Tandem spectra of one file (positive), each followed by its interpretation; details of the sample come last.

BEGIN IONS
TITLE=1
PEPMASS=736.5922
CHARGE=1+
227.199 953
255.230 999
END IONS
Ion C40H82NO10+, likely [M+NH4]+ of C40H78O10; structure open. A better scan would help confirm this. (p = 0.86). Eluted at 761 s.
Peak formulas, by exact mass: 227.199 C14H27O2+; 255.230 C16H31O2+
Candidates for C40H78O10 [M+NH4]+, with the chance of each: CCCCCCCCCCCCCC(=O)OCCOCCOCCOCCOCCOCCOCCOC(=O)CCCCCCCCCCC (in silico), p=0.15; something else, p=0.85

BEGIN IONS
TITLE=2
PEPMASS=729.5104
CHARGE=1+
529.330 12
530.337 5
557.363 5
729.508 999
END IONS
Tentatively CCCCCCCCCCCC(=O)OCCOCCOCCOCCOCCOCCOCCOCCOC(=O)CCCCCCCCC or a related isomer (C38H74O11, [M+Na]+). This ion alone may not settle the call. (p = 0.51). Eluted at 687 s.
Peak formulas, by exact mass: 529.330 C26H50NaO9+; 557.363 C28H54NaO9+; 729.508 C38H74NaO11+ precursor

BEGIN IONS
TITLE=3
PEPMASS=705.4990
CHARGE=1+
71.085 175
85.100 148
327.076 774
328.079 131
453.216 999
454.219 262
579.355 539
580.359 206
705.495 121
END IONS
Ion C45H70O4P+, likely [M+H]+ of C45H69O4P; structure open. Likely class: Organic phosphoric acids and derivatives. (p = 0.72). Eluted at 810 s.
Peak formulas, by exact mass: 71.085 C5H11+; 85.100 C6H13+; 327.076 C18H16O4P+; 453.216 C27H34O4P+; 579.355 C36H52O4P+; 705.495 C45H70O4P+ precursor
Candidates for C45H69O4P [M+H]+, with the chance of each: tris(4-nonylphenyl) phosphate, CCCCCCCCCc1ccc(OP(=O)(Oc2ccc(CCCCCCCCC)cc2)Oc2ccc(CCCCCCCCC)cc2)cc1, p=0.09; tris(2-nonylphenyl) phosphate, CCCCCCCCCc1ccccc1OP(=O)(Oc1ccccc1CCCCCCCCC)Oc1ccccc1CCCCCCCCC, p=0.08; tris[2-(7-methyloctyl)phenyl] phosphate, CC(C)CCCCCCc1ccccc1OP(=O)(Oc1ccccc1CCCCCCC(C)C)Oc1ccccc1CCCCCCC(C)C, p=0.04; something else, p=0.79

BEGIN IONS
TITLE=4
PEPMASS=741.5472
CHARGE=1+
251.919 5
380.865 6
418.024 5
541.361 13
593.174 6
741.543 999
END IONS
Best ion formula, uncertain: C40H78NaO10+. This ion alone may not settle the call. Eluted at 758 s.

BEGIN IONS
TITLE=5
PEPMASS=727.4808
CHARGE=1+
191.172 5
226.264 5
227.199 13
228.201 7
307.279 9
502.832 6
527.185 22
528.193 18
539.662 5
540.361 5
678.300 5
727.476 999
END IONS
Best ion formula, uncertain: C45H69NaO4P+. This ion alone may not settle the call. Eluted at 776 s.

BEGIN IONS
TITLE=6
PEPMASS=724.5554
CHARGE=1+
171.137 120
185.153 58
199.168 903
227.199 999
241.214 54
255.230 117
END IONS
Tentatively CCCCCCCCCCCC(=O)OCCOCCOCCOCCOCCOCCOCCOCCOC(=O)CCCCCCCCC or a related isomer (C38H74O11, [M+NH4]+). (p = 0.56). Eluted at 688 s.
Peak formulas, by exact mass: 171.137 C10H19O2+; 185.153 C11H21O2+; 199.168 C12H23O2+; 227.199 C14H27O2+; 241.214 C15H29O2+; 255.230 C16H31O2+
Candidates for C38H74O11 [M+NH4]+, with the chance of each: CCCCCCCCCCCC(=O)OCCOCCOCCOCCOCCOCCOCCOCCOC(=O)CCCCCCCCC, p=0.56; something else, p=0.44

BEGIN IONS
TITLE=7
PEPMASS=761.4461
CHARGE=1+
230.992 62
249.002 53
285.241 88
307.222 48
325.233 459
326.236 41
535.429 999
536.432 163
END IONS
Tentatively the lipid SQDG 28:0 (C37H70O12S, [M+Na]+). (p = 0.69). Eluted at 749 s.
Peak formulas, by exact mass: 249.002 C6H10NaO7S+; 285.241 C17H33O3+; 307.222 C17H32NaO3+; 325.233 C17H34NaO4+; 535.429 C31H60NaO5+

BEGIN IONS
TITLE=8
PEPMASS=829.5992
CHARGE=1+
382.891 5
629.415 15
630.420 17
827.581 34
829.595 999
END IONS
Best ion formula, uncertain: C44H86NaO12+. This ion alone may not settle the call. Eluted at 750 s.

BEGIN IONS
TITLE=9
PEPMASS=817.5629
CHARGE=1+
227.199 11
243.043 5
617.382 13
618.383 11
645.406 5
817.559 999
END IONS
[M+Na]+ of C42H82O13; probably CCCCCCCCCCCC(=O)OCCOCCOCCOCCOCCOCCOCCOCCOCCOCCOC(=O)CCCCCCCCC or a near isomer. This ion alone may not settle the call. (p = 0.71). Eluted at 684 s.
Peak formulas, by exact mass: 227.199 C14H27O2+; 617.382 C30H58NaO11+; 817.559 C42H82NaO13+ precursor

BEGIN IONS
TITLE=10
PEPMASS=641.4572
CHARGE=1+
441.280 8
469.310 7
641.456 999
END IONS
Ion C34H66NaO9+, likely [M+Na]+ of C34H66O9; structure open. (p = 0.83). Eluted at 691 s.
Peak formulas, by exact mass: 441.280 C22H42NaO7+; 469.310 C24H46NaO7+; 641.456 C34H66NaO9+ precursor
Candidates for C34H66O9 [M+Na]+, with the chance of each: CCCCCCCCCCCC(=O)OCCOCCOCCOCCOCCOCCOC(=O)CCCCCCCCC, p=0.43; something else, p=0.57

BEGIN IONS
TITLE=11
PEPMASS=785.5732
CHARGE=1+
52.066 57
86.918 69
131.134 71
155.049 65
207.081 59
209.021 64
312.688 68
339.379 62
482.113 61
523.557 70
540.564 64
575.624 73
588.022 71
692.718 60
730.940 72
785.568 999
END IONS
Best ion formula, uncertain: C42H82NaO11+. This ion alone may not settle the call. Eluted at 755 s.

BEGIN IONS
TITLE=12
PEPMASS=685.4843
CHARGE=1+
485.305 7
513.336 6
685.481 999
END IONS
Ion C36H70NaO10+, likely [M+Na]+ of C36H70O10; structure open. (p = 0.75). Eluted at 688 s.
Peak formulas, by exact mass: 485.305 C24H46NaO8+; 513.336 C26H50NaO8+; 685.481 C36H70NaO10+ precursor
Candidates for C36H70O10 [M+Na]+, with the chance of each: CCCCCCCCCCCC(=O)OCCOCCOCCOCCOCCOCCOCCOC(=O)CCCCCCCCC, p=0.46; something else, p=0.54

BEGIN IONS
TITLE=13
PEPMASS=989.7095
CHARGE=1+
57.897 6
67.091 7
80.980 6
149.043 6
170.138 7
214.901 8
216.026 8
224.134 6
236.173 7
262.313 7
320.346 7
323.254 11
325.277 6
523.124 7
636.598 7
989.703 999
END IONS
Best ion formula, uncertain: C52H102NaO15+. This ion alone may not settle the call. Eluted at 794 s.

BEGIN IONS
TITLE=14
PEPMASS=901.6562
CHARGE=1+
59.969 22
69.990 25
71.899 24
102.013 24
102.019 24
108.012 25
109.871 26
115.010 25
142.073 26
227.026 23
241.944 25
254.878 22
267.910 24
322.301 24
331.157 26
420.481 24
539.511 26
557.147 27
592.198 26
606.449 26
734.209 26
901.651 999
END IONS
Best ion formula, uncertain: C48H94NaO13+. This ion alone may not settle the call. Eluted at 804 s.

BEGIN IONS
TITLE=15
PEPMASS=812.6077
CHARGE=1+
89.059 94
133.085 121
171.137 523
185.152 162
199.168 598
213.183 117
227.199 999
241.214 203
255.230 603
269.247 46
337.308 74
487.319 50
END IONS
[M+NH4]+ of C42H82O13; probably CCCCCCCCCCCC(=O)OCCOCCOCCOCCOCCOCCOCCOCCOCCOCCOC(=O)CCCCCCCCC or a near isomer. (p = 0.72). Eluted at 684 s.
Peak formulas, by exact mass: 89.059 C4H9O2+; 133.085 C6H13O3+; 171.137 C10H19O2+; 185.152 C11H21O2+; 199.168 C12H23O2+; 213.183 C13H25O2+; 227.199 C14H27O2+; 241.214 C15H29O2+; 255.230 C16H31O2+; 269.247 C17H33O2+; 337.308 C22H41O2+
Candidates for C42H82O13 [M+NH4]+, with the chance of each: CCCCCCCCCCCC(=O)OCCOCCOCCOCCOCCOCCOCCOCCOCCOCCOC(=O)CCCCCCCCC, p=0.72; something else, p=0.28

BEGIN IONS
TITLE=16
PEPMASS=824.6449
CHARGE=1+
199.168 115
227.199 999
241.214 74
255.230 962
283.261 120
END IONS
Best ion formula, uncertain: C44H90NO12+. (p = 0.66). Eluted at 754 s.
Peak formulas, by exact mass: 199.168 C12H23O2+; 227.199 C14H27O2+; 241.214 C15H29O2+; 255.230 C16H31O2+; 283.261 C18H35O2+
Candidates for C44H86O12 [M+NH4]+, with the chance of each: CCCCCCCCCCCCCC(=O)OCCOCCOCCOCCOCCOCCOCCOCCOCCOC(=O)CCCCCCCCCCC (in silico), p=0.22; something else, p=0.78

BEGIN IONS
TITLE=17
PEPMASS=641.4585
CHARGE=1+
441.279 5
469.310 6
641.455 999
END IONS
Ion C34H66NaO9+, likely [M+Na]+ of C34H66O9; structure open. (p = 0.83). Eluted at 689 s.
Peak formulas, by exact mass: 441.279 C22H42NaO7+; 469.310 C24H46NaO7+; 641.455 C34H66NaO9+ precursor
Candidates for C34H66O9 [M+Na]+, with the chance of each: CCCCCCCCCCCC(=O)OCCOCCOCCOCCOCCOCCOC(=O)CCCCCCCCC, p=0.43; something else, p=0.57

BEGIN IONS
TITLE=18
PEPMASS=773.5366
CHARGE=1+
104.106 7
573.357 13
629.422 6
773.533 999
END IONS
The ion is C40H78NaO12+. This ion alone may not settle the call. Eluted at 685 s.

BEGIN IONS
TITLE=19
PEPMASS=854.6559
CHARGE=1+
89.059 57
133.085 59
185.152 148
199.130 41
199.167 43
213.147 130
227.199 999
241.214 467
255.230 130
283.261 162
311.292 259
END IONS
By mass alone: 133.085 C6H13O3+, 89.059 C4H9O2+. Eluted at 730 s.

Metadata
Source given for the study: environmental samples
Instrument: LTQ Orbitrap Elite
Study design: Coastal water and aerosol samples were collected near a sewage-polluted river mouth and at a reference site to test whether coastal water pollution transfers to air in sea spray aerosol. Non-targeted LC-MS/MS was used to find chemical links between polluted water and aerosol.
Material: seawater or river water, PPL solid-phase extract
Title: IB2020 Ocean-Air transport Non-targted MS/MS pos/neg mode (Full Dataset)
